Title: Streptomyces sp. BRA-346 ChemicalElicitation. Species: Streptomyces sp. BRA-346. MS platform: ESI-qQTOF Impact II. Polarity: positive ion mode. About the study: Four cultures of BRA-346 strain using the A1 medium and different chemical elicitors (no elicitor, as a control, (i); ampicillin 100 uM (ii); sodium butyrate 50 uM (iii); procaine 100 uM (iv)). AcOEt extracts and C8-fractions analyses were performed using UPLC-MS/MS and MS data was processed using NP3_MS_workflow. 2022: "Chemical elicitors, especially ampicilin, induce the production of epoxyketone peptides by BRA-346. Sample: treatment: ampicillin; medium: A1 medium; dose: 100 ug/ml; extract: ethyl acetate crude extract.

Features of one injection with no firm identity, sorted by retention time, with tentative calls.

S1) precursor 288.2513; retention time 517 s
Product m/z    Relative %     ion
70.065         6              C4H8N+
81.070         1
88.075         100            C4H10NO+
89.078         4
106.086        30             C4H12NO2+
227.199        66             C14H27O2+
228.203        7
288.252        16             C16H34NO3+ (precursor)
Best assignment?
[M+H]+ of C16H33NO3; a weak lead is Lauryl diethanolamide, CCCCCCCCCCCC(=O)N(CCO)CCO or something close to it. Class: Fatty Acyls.
Candidates for C16H33NO3 [M+H]+, with the chance of each: Lauryl diethanolamide, CCCCCCCCCCCC(=O)N(CCO)CCO (0.61); 2-(2-hydroxyethylamino)ethyl dodecanoate, CCCCCCCCCCCC(=O)OCCNCCO (0.06); none of these (0.33)

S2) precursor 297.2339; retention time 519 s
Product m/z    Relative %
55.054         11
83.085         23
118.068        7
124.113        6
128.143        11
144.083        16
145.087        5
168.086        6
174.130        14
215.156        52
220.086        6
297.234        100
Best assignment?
Formula candidates: C17H33N2S+ (score 0.79, explains 75%). Top candidate: [M+H]+ of C17H32N2S. Under C17H33N2S+: main product ions: 215.156 C11H23N2S+, 174.130 C9H20NS+, 144.083 C7H14NS+, 128.143 C8H18N+, 118.068 C5H12NS+, 83.085 C6H11+, 55.054 C4H7+. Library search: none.

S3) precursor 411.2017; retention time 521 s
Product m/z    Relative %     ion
167.059        15             C11H7N2+
168.061        3
185.070        69             C11H9N2O+
186.074        6
195.054        4
213.066        7              C12H9N2O2+
248.117        6              C16H14N3+
266.127        100            C16H16N3O+
267.130        11
294.123        28
295.125        6
What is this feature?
Likely CC(C)C(NC(=O)C(NC(=O)c1cc2c(cn1)[nH]c1ccccc12)C(C)C)C(=O)O or a close isomer (C22H26N4O4, [M+H]+). Class: Carboxylic acids and derivatives.
Candidates for C22H26N4O4 [M+H]+, with the chance of each: CC(C)C(NC(=O)C(NC(=O)c1cc2c(cn1)[nH]c1ccccc12)C(C)C)C(=O)O (0.74); none of these (0.26)

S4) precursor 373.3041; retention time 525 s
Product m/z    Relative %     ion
60.044         5              C2H6NO+
69.033         5              C4H5O+
69.070         6              C5H9+
86.096         9              C5H12N+
95.049         12             C6H7O+
113.058        17             C6H9O2+
141.091        12             C8H13O2+
142.159        16             C9H20N+
160.169        15             C9H22NO+
172.096        18             C8H14NO3+
196.132        6              C11H18NO2+
211.178        10             C12H23N2O+
337.284        100            C20H37N2O2+
338.286        10
What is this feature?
Likely formula C20H40N2O4 ([M+H]+, ion C20H41N2O4+). Class: Carboxylic acids and derivatives. A better scan would help confirm this.
Candidates for C20H40N2O4 [M+H]+, with the chance of each: CC(C)CCCCC(=O)NC(CO)C(=O)NC(CC(C)C)C(O)C(C)C (in silico) (0.14); none of these (0.86)

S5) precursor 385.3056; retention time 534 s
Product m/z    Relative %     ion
60.044         7              C2H6NO+
81.070         28             C6H9+
84.080         14             C5H10N+
86.096         56             C5H12N+
97.041         5
123.117        33             C9H15+
136.975        8
140.143        90             C9H18N+
158.153        26             C9H20NO+
172.995        7
209.162        17
349.283        100            C21H37N2O2+
350.287        18
367.293        7              C21H39N2O3+
What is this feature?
Likely formula C21H40N2O4 ([M+H]+, ion C21H41N2O4+). Class: Carboxylic acids and derivatives. A better scan would help confirm this.

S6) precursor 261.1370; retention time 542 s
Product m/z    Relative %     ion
91.054         4              C7H7+
103.053        2
115.054        3              C9H7+
117.056        4              C8H7N+•
128.061        28             C10H8+•
129.068        15             C10H9+
130.066        4
154.064        9              C11H8N+
155.061        6
156.079        8              C11H10N+
183.091        42             C12H11N2+
184.094        4
201.101        6
261.137        100            C18H17N2+ (precursor)
Annotation?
[M+H]+ of C18H16N2; a weak lead is 2,5-dibenzylpyrazine, c1ccc(Cc2cnc(Cc3ccccc3)cn2)cc1 or something close to it.
Candidates for C18H16N2 [M+H]+, with the chance of each: 2,5-dibenzylpyrazine, c1ccc(Cc2cnc(Cc3ccccc3)cn2)cc1 (0.37); 4,6-dibenzylpyrimidine, c1ccc(Cc2cc(Cc3ccccc3)ncn2)cc1 (0.04); none of these (0.59)

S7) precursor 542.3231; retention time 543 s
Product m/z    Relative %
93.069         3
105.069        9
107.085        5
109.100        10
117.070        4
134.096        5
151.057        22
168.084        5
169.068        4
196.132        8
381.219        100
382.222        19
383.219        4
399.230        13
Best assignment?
Low-mass fragments fit 134.096 C9H12N+, 109.100 C8H13+, 105.069 C8H9+. Formula candidates: C27H48N3O6S+ (score 0.18, explains 97%). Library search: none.

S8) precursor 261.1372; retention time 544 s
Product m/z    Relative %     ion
91.054         5              C7H7+
103.053        2              C8H7+
115.054        4              C9H7+
117.056        6              C8H7N+•
128.061        30             C10H8+•
129.069        16             C10H9+
130.065        4
154.064        11             C11H8N+
155.062        8
156.080        11             C11H10N+
183.091        42             C12H11N2+
184.094        5
201.101        6
261.137        100            C18H17N2+ (precursor)
What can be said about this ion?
[M+H]+ of C18H16N2; a weak lead is 2,5-dibenzylpyrazine, c1ccc(Cc2cnc(Cc3ccccc3)cn2)cc1 or something close to it.
Candidates for C18H16N2 [M+H]+, with the chance of each: 2,5-dibenzylpyrazine, c1ccc(Cc2cnc(Cc3ccccc3)cn2)cc1 (0.37); 4,6-dibenzylpyrimidine, c1ccc(Cc2cc(Cc3ccccc3)ncn2)cc1 (0.04); none of these (0.59)

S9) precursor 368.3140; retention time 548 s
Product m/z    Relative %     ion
70.065         4
88.075         50             C4H10NO+
106.086        100            C4H12NO2+
278.201        4
368.318        10             C22H42NO3+ (precursor)
Identity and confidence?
Tentatively the lipid FA 18:2 amide of diethanolamine (C22H41NO3, [M+H]+).

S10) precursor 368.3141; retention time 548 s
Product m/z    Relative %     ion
70.064         6              C4H8N+
81.069         3
86.062         3
88.075         40             C4H10NO+
89.080         3
99.045         4
106.086        100            C4H12NO2+
107.088        5
109.102        3
368.316        11             C22H42NO3+ (precursor)
Annotation?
Tentatively the lipid FA 18:2 amide of diethanolamine (C22H41NO3, [M+H]+).

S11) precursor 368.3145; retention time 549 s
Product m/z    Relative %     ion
70.065         3
81.069         4
88.075         40             C4H10NO+
106.085        100            C4H12NO2+
188.091        5
307.262        4
368.316        13             C22H42NO3+ (precursor)
Which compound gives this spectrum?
Probably FA 18:2 amide of diethanolamine, C22H41NO3, as [M+H]+.

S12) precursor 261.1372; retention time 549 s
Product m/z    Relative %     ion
91.053         7              C7H7+
115.052        8
117.057        4              C8H7N+•
128.061        16             C10H8+•
129.069        6              C10H9+
155.061        4
156.079        8              C11H10N+
183.092        15
184.102        3
261.137        100            C18H17N2+ (precursor)
Annotation?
[M+H]+ of C18H16N2; a weak lead is 2,5-dibenzylpyrazine, c1ccc(Cc2cnc(Cc3ccccc3)cn2)cc1 or something close to it.
Candidates for C18H16N2 [M+H]+, with the chance of each: 2,5-dibenzylpyrazine, c1ccc(Cc2cnc(Cc3ccccc3)cn2)cc1 (0.36); 4,6-dibenzylpyrimidine, c1ccc(Cc2cc(Cc3ccccc3)ncn2)cc1 (0.04); none of these (0.60)

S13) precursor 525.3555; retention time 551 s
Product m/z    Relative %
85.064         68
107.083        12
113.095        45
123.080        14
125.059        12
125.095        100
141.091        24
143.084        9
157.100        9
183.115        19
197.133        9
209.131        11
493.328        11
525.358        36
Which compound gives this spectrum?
Mass differences fit CH4O to 493.328. Low-mass fragments fit 157.100 C12H13+, 143.084 C11H11+, 141.091 C8H13O2+, 123.080 C8H11O+, 85.064 C5H9O+. No formula scored well. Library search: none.

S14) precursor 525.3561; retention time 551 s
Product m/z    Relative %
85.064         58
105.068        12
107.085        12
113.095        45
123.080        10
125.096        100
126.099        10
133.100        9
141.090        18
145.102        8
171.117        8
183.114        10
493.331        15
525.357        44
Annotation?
Mass differences fit CH4O to 493.331. Low-mass fragments fit 171.117 C13H15+, 141.090 C8H13O2+, 133.100 C10H13+, 125.096 C8H13O+, 123.080 C8H11O+, 113.095 C7H13O+, 107.085 C8H11+, 85.064 C5H9O+. No formula scored well. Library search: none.

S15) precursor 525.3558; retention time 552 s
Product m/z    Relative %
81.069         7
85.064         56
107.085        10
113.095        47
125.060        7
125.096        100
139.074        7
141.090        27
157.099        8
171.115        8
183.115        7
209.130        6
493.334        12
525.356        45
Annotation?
Low-mass fragments fit 171.115 C13H15+, 125.096 C8H13O+, 113.095 C7H13O+, 107.085 C8H11+, 85.064 C5H9O+, 81.069 C6H9+. No formula scored well. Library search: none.

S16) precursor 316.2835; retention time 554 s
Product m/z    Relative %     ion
44.051         3
57.069         3
70.065         7              C4H8N+
81.070         4
88.075         100            C4H10NO+
106.086        20             C4H12NO2+
168.080        4
255.231        39             C16H31O2+
256.234        4
316.283        29             C18H38NO3+ (precursor)
What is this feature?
Likely formula C18H37NO3 ([M+H]+, ion C18H38NO3+). Class: Fatty Acyls.
Candidates for C18H37NO3 [M+H]+, with the chance of each: N,N-bis(2-hydroxyethyl)tetradecanamide, CCCCCCCCCCCCCC(=O)N(CCO)CCO (0.30); none of these (0.70)

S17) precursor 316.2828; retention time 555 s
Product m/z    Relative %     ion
70.065         7              C4H8N+
81.070         2
88.075         100            C4H10NO+
89.078         5
95.085         1
106.086        29             C4H12NO2+
107.088        1
255.231        46             C16H31O2+
256.235        7
316.284        37             C18H38NO3+ (precursor)
Best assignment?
Likely formula C18H37NO3 ([M+H]+, ion C18H38NO3+). Class: Fatty Acyls.
Candidates for C18H37NO3 [M+H]+, with the chance of each: N,N-bis(2-hydroxyethyl)tetradecanamide, CCCCCCCCCCCCCC(=O)N(CCO)CCO (0.30); none of these (0.70)

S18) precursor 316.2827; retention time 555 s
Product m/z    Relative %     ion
57.071         2
70.065         10             C4H8N+
88.076         100            C4H10NO+
89.079         4
95.085         2
106.086        30             C4H12NO2+
169.088        1
255.231        55             C16H31O2+
256.234        5
257.243        1
316.283        33             C18H38NO3+ (precursor)
Identity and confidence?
Likely formula C18H37NO3 ([M+H]+, ion C18H38NO3+). Class: Fatty Acyls.
Candidates for C18H37NO3 [M+H]+, with the chance of each: N,N-bis(2-hydroxyethyl)tetradecanamide, CCCCCCCCCCCCCC(=O)N(CCO)CCO (0.30); none of these (0.70)

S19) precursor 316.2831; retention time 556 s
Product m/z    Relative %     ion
70.064         6              C4H8N+
81.070         2
88.075         100            C4H10NO+
89.078         4
95.085         2
106.086        28             C4H12NO2+
107.089        2
255.231        49             C16H31O2+
256.234        5
316.283        36             C18H38NO3+ (precursor)
Best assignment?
Likely formula C18H37NO3 ([M+H]+, ion C18H38NO3+). Class: Fatty Acyls.
Candidates for C18H37NO3 [M+H]+, with the chance of each: N,N-bis(2-hydroxyethyl)tetradecanamide, CCCCCCCCCCCCCC(=O)N(CCO)CCO (0.30); none of these (0.70)

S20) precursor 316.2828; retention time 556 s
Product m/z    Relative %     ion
57.069         2
70.065         6              C4H8N+
71.085         1
81.071         2
88.075         100            C4H10NO+
89.079         2
95.086         1
106.086        30             C4H12NO2+
255.230        41             C16H31O2+
256.234        4
316.283        32             C18H38NO3+ (precursor)
What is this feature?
Likely formula C18H37NO3 ([M+H]+, ion C18H38NO3+). Class: Fatty Acyls.
Candidates for C18H37NO3 [M+H]+, with the chance of each: N,N-bis(2-hydroxyethyl)tetradecanamide, CCCCCCCCCCCCCC(=O)N(CCO)CCO (0.30); none of these (0.70)

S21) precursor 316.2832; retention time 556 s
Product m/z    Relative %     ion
57.070         3
70.065         9              C4H8N+
88.075         100            C4H10NO+
95.084         2
106.085        26             C4H12NO2+
255.230        50             C16H31O2+
256.234        4
316.282        31             C18H38NO3+ (precursor)
Annotation?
Likely formula C18H37NO3 ([M+H]+, ion C18H38NO3+). Class: Fatty Acyls.
Candidates for C18H37NO3 [M+H]+, with the chance of each: N,N-bis(2-hydroxyethyl)tetradecanamide, CCCCCCCCCCCCCC(=O)N(CCO)CCO (0.30); none of these (0.70)

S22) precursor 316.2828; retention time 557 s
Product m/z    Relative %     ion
70.065         7              C4H8N+
88.075         100            C4H10NO+
91.052         3
106.085        24             C4H12NO2+
119.049        5
255.230        35             C16H31O2+
256.242        3
286.184        3
316.282        17             C18H38NO3+ (precursor)
Best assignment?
Likely formula C18H37NO3 ([M+H]+, ion C18H38NO3+). Class: Fatty Acyls.
Candidates for C18H37NO3 [M+H]+, with the chance of each: N,N-bis(2-hydroxyethyl)tetradecanamide, CCCCCCCCCCCCCC(=O)N(CCO)CCO (0.30); none of these (0.70)

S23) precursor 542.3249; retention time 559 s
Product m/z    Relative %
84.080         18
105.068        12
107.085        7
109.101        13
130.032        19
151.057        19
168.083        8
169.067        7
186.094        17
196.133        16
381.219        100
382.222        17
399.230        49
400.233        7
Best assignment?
Low-mass fragments fit 109.101 C8H13+, 107.085 C8H11+, 84.080 C5H10N+. No formula scored well. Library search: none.

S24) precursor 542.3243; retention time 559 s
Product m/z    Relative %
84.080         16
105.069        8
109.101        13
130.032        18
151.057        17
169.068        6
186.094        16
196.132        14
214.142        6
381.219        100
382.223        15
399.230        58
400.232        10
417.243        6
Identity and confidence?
Low-mass fragments fit 109.101 C8H13+, 105.069 C8H9+, 84.080 C5H10N+. Formula candidates: C27H48N3O6S+ (score 0.15, explains 92%). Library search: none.

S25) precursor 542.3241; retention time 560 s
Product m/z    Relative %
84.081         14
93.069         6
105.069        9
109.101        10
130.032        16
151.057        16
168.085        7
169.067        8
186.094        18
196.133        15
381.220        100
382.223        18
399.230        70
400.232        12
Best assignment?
Low-mass fragments fit 109.101 C8H13+, 105.069 C8H9+, 93.069 C7H9+, 84.081 C5H10N+. No formula scored well. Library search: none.

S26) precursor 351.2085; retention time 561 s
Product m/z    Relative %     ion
57.070         15             C4H9+
59.989         4              CH2NS+
116.052        32             C5H10NS+
123.025        5
156.137        29             C9H18NO+
172.115        100            C9H18NS+
173.115        6
174.123        4
292.175        11
309.198        34             C17H29N2OS+
351.205        17             C19H31N2O2S+ (precursor)
Which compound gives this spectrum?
Likely formula C19H30N2O2S ([M+H]+, ion C19H31N2O2S+).

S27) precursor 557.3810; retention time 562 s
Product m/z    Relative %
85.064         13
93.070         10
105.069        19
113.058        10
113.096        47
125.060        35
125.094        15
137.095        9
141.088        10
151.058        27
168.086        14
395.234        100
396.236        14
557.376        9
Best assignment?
Ion formula probably C34H53O6+. Much of the strong signal is not assigned to this ion.

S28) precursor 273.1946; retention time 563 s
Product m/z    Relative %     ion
119.039        3
120.043        4              C7H6NO+
144.044        2              C9H6NO+
160.062        12             C9H8N2O+•
173.069        9              C10H9N2O+
187.089        2
273.194        100            C17H25N2O+ (precursor)
Best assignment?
Likely 2-nonyl-3H-quinazolin-4-one, CCCCCCCCCc1nc2ccccc2c(=O)[nH]1 (C17H24N2O, [M+H]+). Class: Diazanaphthalenes.
Candidates for C17H24N2O [M+H]+, with the chance of each: 2-nonyl-3H-quinazolin-4-one, CCCCCCCCCc1nc2ccccc2c(=O)[nH]1 (0.71); none of these (0.29)

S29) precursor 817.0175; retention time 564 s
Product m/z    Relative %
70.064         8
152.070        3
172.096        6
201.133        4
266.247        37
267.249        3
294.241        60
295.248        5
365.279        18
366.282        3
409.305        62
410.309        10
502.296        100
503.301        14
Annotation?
Low-mass fragments fit 172.096 C8H14NO3+, 70.064 C4H8N+. No formula scored well. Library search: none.
